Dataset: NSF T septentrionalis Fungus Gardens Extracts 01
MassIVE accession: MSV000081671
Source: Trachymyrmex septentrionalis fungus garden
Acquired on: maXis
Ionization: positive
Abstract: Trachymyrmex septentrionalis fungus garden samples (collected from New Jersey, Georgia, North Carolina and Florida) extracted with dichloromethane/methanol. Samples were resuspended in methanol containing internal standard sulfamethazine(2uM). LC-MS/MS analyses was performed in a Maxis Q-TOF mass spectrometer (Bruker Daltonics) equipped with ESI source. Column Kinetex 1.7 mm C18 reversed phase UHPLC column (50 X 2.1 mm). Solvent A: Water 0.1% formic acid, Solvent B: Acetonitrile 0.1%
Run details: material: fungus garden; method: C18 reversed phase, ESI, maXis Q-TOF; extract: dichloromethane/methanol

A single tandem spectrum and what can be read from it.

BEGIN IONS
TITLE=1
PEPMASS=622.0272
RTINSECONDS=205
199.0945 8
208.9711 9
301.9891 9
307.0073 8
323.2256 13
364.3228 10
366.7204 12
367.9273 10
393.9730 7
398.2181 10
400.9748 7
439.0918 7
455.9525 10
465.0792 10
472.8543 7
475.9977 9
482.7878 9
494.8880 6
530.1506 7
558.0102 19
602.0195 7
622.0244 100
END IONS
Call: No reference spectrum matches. Formula: undetermined. Losses from the precursor: HF to 602.0195, CH2O2 + H2O to 558.0102.
